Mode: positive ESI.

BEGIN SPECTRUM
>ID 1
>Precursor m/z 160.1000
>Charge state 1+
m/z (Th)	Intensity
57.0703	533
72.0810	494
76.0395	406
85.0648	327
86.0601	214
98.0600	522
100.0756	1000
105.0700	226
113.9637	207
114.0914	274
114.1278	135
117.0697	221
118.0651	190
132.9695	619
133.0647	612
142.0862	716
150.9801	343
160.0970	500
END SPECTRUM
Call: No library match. No confident formula. Low-mass fragments fit 118.0651 C8H8N+, 117.0697 C9H9+, 105.0700 C8H9+. Retention 3.2 min.

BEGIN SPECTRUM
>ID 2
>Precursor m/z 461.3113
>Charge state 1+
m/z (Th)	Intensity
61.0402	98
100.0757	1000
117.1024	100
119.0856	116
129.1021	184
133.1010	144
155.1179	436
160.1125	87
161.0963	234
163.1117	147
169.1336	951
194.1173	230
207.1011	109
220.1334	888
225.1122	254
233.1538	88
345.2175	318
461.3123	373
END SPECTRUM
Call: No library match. Formula candidates: C25H41N4O4+ (100% of fragment height). Low-mass fragments fit 169.1336 C9H17N2O+, 163.1117 C11H15O+, 160.1125 C11H14N+, 155.1179 C8H15N2O+, 133.1010 C10H13+, 129.1021 C6H13N2O+, 119.0856 C9H11+, 117.1024 C5H13N2O+, 100.0757 C5H10NO+. Retention 3.4 min.

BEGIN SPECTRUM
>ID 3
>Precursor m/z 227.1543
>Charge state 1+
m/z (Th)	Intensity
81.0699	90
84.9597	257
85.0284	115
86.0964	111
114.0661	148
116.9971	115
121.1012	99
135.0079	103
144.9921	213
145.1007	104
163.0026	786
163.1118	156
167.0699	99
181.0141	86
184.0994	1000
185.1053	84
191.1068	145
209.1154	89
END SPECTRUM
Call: [M+H]+ of C15H18N2: N-Isopropyl-N-phenyl-p-phenylenediamine, CC(C)Nc1ccc(Nc2ccccc2)cc1, or an isomer much like it. Some main peaks are unassigned, so the spectrum may be mixed. Retention 3.6 min.

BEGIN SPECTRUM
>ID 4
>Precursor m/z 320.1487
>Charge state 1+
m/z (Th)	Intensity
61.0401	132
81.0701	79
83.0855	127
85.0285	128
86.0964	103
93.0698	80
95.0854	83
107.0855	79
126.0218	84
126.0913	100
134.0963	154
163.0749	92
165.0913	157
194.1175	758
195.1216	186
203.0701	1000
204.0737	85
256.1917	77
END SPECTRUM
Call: Likely formula C17H21NO5 ([M+H]+, ion C17H22NO5+). Confidence 0.78. Retention 3.6 min.
Candidates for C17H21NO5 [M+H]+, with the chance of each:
- COc1cc(C=CC=CC(=O)NC(C(=O)O)C(C)C)ccc1O (in silico) 0.15
- other 0.85
Assigned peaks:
- m/z 203.0701 C12H11O3+
- m/z 194.1175 C11H16NO2+
- m/z 165.0913 C10H13O2+
- m/z 163.0749 C10H11O2+
- m/z 134.0963 C9H12N+
- m/z 126.0913 C7H12NO+
- m/z 107.0855 C8H11+
- m/z 95.0854 C7H11+
- m/z 93.0698 C7H9+
- m/z 86.0964 C5H12N+
- m/z 85.0285 C4H5O2+
- m/z 83.0855 C6H11+
- m/z 81.0701 C6H9+

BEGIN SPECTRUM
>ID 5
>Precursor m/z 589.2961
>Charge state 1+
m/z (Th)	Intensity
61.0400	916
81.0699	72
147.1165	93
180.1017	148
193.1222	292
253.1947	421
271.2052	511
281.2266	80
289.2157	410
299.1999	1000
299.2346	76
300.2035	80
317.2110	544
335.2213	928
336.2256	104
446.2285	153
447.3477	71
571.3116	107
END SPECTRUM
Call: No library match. Formula candidates: C27H45N2O12+ (91% of fragment height). Low-mass fragments fit 147.1165 C11H15+, 81.0699 C6H9+. Retention 3.6 min.

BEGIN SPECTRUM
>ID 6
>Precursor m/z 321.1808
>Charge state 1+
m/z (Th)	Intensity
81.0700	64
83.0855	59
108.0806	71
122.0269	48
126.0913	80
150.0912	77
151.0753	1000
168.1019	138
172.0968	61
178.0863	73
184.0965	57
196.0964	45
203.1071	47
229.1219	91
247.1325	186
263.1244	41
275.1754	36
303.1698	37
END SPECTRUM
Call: Likely formula C17H24N2O4 ([M+H]+, ion C17H25N2O4+). This scan alone may not settle the call. Confidence 0.77. Retention 3.7 min.
Assigned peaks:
- m/z 247.1325 C15H19O3+
- m/z 229.1219 C15H17O2+
- m/z 203.1071 C13H15O2+
- m/z 196.0964 C10H14NO3+
- m/z 184.0965 C9H14NO3+
- m/z 178.0863 C10H12NO2+
- m/z 172.0968 C8H14NO3+
- m/z 168.1019 C9H14NO2+
- m/z 151.0753 C9H11O2+
- m/z 150.0912 C9H12NO+
- m/z 126.0913 C7H12NO+
- m/z 108.0806 C7H10N+
- m/z 83.0855 C6H11+
- m/z 81.0700 C6H9+

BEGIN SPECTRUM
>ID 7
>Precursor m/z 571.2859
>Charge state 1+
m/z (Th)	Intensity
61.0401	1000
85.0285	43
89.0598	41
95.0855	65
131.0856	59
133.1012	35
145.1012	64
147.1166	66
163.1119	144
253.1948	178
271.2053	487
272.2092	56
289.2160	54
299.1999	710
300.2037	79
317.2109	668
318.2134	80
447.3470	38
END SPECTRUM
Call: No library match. Formula candidates: C27H43N2O11+ (93% of fragment height). Low-mass fragments fit 163.1119 C11H15O+, 147.1166 C11H15+, 145.1012 C11H13+, 131.0856 C10H11+, 95.0855 C7H11+. Retention 3.8 min.

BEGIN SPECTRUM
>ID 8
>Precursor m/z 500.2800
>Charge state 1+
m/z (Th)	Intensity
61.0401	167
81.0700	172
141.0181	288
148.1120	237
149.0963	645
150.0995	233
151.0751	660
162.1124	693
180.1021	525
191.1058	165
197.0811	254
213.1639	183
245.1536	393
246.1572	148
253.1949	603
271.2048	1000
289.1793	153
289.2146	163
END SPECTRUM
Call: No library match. No confident formula. Low-mass fragments fit 162.1124 C7H16NO3+, 149.0963 C10H13O+, 148.1120 C10H14N+, 141.0181 C6H5O4+, 81.0700 C6H9+. Retention 3.9 min.

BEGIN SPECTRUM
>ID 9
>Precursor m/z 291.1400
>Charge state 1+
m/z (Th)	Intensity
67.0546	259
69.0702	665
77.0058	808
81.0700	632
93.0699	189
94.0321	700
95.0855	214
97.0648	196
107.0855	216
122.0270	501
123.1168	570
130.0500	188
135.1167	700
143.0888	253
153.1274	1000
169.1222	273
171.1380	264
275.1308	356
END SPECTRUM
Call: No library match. No confident formula. Low-mass fragments fit 153.1274 C10H17O+, 135.1167 C10H15+, 123.1168 C9H15+, 107.0855 C8H11+, 97.0648 C6H9O+, 95.0855 C7H11+, 93.0699 C7H9+, 81.0700 C6H9+, 69.0702 C5H9+, 67.0546 C5H7+. Retention 3.9 min.

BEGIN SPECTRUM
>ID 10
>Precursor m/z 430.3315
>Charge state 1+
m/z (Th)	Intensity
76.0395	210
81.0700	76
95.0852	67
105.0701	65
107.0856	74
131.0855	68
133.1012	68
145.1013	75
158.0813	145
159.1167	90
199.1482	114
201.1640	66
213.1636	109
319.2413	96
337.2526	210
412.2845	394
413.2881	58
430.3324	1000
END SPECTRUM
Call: Tentative composition C27H44NO3+. Confidence 0.53. Retention 3.9 min.
Assigned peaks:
- m/z 430.3324 C27H44NO3+ precursor
- m/z 337.2526 C24H33O+
- m/z 319.2413 C24H31+
- m/z 213.1636 C16H21+
- m/z 201.1640 C15H21+
- m/z 199.1482 C15H19+
- m/z 159.1167 C12H15+
- m/z 158.0813 C7H12NO3+
- m/z 145.1013 C11H13+
- m/z 133.1012 C10H13+
- m/z 131.0855 C10H11+
- m/z 107.0856 C8H11+
- m/z 105.0701 C8H9+
- m/z 95.0852 C7H11+
- m/z 81.0700 C6H9+
- m/z 76.0395 C2H6NO2+

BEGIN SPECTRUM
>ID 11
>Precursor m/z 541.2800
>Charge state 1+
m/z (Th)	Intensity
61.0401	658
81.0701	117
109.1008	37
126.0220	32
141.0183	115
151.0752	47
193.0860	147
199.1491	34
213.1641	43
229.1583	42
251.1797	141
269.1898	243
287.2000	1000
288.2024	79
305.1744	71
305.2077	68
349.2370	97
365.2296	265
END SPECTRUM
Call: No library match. No confident formula. Low-mass fragments fit 141.0183 C6H5O4+, 81.0701 C6H9+. Retention 4.0 min.

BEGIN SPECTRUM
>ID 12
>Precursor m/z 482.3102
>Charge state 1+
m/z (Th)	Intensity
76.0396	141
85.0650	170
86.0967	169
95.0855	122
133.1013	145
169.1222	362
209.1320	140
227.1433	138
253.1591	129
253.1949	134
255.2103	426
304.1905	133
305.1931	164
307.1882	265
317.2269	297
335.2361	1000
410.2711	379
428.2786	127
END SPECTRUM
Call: Tentative composition C26H44NO7+. Confidence 0.63. Retention 4.1 min.
Assigned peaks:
- m/z 428.2786 C26H38NO4+
- m/z 335.2361 C24H31O+
- m/z 317.2269 C24H29+
- m/z 304.1905 C18H26NO3+
- m/z 255.2103 C19H27+
- m/z 253.1949 C19H25+
- m/z 253.1591 C18H21O+
- m/z 227.1433 C16H19O+
- m/z 209.1320 C16H17+
- m/z 169.1222 C10H17O2+
- m/z 133.1013 C10H13+
- m/z 95.0855 C7H11+
- m/z 86.0967 C5H12N+
- m/z 85.0650 C5H9O+
- m/z 76.0396 C2H6NO2+

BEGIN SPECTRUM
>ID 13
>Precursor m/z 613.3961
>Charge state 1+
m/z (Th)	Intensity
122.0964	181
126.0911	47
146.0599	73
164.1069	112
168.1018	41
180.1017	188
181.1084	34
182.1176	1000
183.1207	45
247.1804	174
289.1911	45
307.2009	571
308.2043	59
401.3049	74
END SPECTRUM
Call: Possibly a dimer of the ion at 307.2009. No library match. Formula candidates: C34H53N4O6+ (96% of fragment height). Low-mass fragments fit 164.1069 C10H14NO+, 122.0964 C8H12N+. Retention 4.1 min.

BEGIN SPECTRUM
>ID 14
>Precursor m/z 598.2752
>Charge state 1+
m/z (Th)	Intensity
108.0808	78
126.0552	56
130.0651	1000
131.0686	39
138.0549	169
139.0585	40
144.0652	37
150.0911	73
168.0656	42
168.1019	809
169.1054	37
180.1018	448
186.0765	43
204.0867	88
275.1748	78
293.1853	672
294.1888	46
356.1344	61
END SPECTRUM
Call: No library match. Formula candidates: C31H40N3O9+ (94% of fragment height). Low-mass fragments fit 150.0911 C9H12NO+, 138.0549 C7H8NO2+, 130.0651 C9H8N+, 126.0552 C6H8NO2+, 108.0808 C7H10N+. Often a marker: 130.0651 (indole methylene); isomers are possible. Retention 4.4 min.

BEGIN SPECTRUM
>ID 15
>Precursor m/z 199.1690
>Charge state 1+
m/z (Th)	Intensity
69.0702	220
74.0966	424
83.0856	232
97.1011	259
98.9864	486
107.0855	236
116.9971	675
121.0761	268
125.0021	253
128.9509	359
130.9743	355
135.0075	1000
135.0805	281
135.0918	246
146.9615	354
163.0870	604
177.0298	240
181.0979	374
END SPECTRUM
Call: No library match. No confident formula. Low-mass fragments fit 97.1011 C7H13+, 83.0856 C6H11+, 69.0702 C5H9+. Retention 4.4 min.

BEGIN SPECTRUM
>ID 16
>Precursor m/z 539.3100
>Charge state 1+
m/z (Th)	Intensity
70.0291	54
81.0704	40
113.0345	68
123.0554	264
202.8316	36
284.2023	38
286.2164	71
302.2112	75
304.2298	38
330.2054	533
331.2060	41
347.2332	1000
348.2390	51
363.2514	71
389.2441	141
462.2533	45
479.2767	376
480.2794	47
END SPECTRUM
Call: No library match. No confident formula. Low-mass fragments fit 123.0554 C6H7N2O+, 113.0345 C4H5N2O2+, 70.0291 C3H4NO+. Retention 4.4 min.

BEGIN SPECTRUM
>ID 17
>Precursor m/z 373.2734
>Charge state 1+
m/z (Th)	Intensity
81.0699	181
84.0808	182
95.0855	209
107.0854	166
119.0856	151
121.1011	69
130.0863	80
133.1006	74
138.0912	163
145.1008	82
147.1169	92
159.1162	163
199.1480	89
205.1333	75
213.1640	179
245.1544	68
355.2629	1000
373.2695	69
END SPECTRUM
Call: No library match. No confident formula. Mass differences fit H2O to 355.2629. Low-mass fragments fit 159.1162 C12H15+, 147.1169 C11H15+, 145.1008 C11H13+, 138.0912 C8H12NO+, 133.1006 C10H13+, 130.0863 C6H12NO2+, 121.1011 C9H13+, 119.0856 C9H11+, 107.0854 C8H11+, 95.0855 C7H11+, 84.0808 C5H10N+, 81.0699 C6H9+. Often a marker: 84.0808 (lysine or pipecolate immonium); isomers are possible. Retention 4.5 min.

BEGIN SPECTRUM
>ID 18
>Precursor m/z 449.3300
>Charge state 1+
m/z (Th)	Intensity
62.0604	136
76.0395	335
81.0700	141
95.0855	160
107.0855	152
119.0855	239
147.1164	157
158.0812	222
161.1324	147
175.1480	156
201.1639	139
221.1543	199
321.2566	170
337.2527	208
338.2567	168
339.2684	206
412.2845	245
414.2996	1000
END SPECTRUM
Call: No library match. No confident formula. Low-mass fragments fit 161.1324 C12H17+, 158.0812 C7H12NO3+, 147.1164 C11H15+, 119.0855 C9H11+, 107.0855 C8H11+, 95.0855 C7H11+, 81.0700 C6H9+, 76.0395 C2H6NO2+, 62.0604 C2H8NO+. Retention 4.5 min.

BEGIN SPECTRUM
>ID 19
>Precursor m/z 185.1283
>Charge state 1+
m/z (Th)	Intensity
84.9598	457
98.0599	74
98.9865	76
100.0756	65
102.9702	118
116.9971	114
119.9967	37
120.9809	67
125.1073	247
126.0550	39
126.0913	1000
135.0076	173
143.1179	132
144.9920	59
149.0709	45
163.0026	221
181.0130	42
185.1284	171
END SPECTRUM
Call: Likely formula C9H16N2O2 ([M+H]+, ion C9H17N2O2+). Confidence 0.76. Retention 4.5 min.
Candidates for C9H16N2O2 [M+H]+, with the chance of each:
- N-[3-(2-oxopyrrolidin-1-yl)propyl]acetamide, CC(=O)NCCCN1CCCC1=O 0.46
- other 0.54
Assigned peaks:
- m/z 185.1284 C9H17N2O2+ precursor
- m/z 143.1179 C7H15N2O+
- m/z 126.0913 C7H12NO+
- m/z 125.1073 C7H13N2+
- m/z 100.0756 C5H10NO+
- m/z 98.0599 C5H8NO+

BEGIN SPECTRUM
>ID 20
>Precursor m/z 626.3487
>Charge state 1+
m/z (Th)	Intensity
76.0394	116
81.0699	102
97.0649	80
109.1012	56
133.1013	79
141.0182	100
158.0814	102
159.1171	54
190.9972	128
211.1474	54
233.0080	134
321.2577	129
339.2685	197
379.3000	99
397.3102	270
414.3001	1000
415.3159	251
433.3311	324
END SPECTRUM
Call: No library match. Formula candidates: C39H48NO6+ (93% of fragment height). Low-mass fragments fit 159.1171 C12H15+, 158.0814 C7H12NO3+, 141.0182 C6H5O4+, 133.1013 C10H13+, 109.1012 C8H13+, 97.0649 C6H9O+, 81.0699 C6H9+, 76.0394 C2H6NO2+. Retention 4.6 min.

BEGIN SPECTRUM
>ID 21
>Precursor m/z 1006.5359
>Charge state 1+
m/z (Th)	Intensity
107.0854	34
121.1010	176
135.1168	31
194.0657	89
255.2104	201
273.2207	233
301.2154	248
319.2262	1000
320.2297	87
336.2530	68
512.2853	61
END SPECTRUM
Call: Tentative composition C52H80NO18+. Another ion of the same compound would help confirm this. Confidence 0.81. Retention 4.8 min.
Assigned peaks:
- m/z 512.2853 C26H42NO9+
- m/z 336.2530 C20H34NO3+
- m/z 319.2262 C20H31O3+
- m/z 301.2154 C20H29O2+
- m/z 273.2207 C19H29O+
- m/z 255.2104 C19H27+
- m/z 194.0657 C6H12NO6+
- m/z 121.1010 C9H13+

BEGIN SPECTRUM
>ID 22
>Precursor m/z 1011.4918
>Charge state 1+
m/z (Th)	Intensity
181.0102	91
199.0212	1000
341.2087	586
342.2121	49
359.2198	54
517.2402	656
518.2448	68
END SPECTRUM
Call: Tentative composition C52H76NaO18+. Class: Prenol lipids. Confidence 0.83. Retention 4.8 min.
Assigned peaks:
- m/z 517.2402 C26H38NaO9+
- m/z 359.2198 C20H32NaO4+
- m/z 341.2087 C20H30NaO3+
- m/z 199.0212 C6H8NaO6+
- m/z 181.0102 C6H6NaO5+

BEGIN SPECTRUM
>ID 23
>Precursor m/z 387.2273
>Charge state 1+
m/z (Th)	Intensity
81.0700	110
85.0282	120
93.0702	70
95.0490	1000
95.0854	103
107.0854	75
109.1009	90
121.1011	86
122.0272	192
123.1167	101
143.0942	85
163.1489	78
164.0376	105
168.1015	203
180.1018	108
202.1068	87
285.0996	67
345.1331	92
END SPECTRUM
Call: Tentative composition C22H31N2O4+. Confidence 0.51. Retention 4.9 min.
Assigned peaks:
- m/z 202.1068 C9H16NO4+
- m/z 180.1018 C10H14NO2+
- m/z 168.1015 C9H14NO2+
- m/z 163.1489 C12H19+
- m/z 123.1167 C9H15+
- m/z 121.1011 C9H13+
- m/z 109.1009 C8H13+
- m/z 107.0854 C8H11+
- m/z 95.0854 C7H11+
- m/z 95.0490 C6H7O+
- m/z 93.0702 C7H9+
- m/z 85.0282 C4H5O2+
- m/z 81.0700 C6H9+

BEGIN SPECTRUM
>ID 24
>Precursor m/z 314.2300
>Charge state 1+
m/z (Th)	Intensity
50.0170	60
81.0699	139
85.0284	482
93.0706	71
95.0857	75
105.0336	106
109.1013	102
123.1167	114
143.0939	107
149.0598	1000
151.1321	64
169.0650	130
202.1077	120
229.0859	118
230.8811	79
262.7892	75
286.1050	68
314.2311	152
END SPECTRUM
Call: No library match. No confident formula. Low-mass fragments fit 109.1013 C8H13+, 95.0857 C7H11+, 85.0284 C4H5O2+, 81.0699 C6H9+. Retention 5.0 min.

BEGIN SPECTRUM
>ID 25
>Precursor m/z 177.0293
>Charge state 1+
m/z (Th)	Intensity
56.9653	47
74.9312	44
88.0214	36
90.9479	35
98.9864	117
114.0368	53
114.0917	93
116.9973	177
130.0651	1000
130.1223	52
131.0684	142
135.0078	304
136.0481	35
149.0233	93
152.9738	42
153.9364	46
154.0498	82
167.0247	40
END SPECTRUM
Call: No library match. No confident formula. Retention 5.2 min.

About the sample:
Organism: Homo sapiens
Acquired on: Q Exactive
Preparation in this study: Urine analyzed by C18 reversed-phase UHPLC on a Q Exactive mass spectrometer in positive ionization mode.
Method: C18 RP-UHPLC positive mode, Q Exactive
Clinical group: type 1 diabetes
Material: urine
Title: SEED Grants - - Urine
